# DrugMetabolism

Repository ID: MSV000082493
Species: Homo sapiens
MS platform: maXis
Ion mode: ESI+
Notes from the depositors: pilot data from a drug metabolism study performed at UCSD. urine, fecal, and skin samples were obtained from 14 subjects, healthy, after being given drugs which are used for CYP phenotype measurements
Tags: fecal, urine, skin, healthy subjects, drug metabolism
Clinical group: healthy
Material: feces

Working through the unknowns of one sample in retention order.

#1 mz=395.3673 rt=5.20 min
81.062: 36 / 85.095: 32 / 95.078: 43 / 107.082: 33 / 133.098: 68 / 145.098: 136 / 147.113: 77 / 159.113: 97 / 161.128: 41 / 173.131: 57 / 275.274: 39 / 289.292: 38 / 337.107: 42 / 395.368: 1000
Ion formula probably C29H47+.

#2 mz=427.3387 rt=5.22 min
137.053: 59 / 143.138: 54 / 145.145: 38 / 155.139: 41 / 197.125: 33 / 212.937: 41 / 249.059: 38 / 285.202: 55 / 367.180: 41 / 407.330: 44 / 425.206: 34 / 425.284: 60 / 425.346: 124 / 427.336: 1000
Losses from the precursor: HF to 407.330. Fragments with one fitting formula: 145.145 C6H17N4+.

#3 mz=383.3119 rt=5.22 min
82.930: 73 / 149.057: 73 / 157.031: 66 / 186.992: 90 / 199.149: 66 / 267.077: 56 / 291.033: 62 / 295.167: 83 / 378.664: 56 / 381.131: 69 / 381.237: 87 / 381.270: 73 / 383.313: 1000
Ion formula probably C23H43O4+. A better scan would help confirm this.
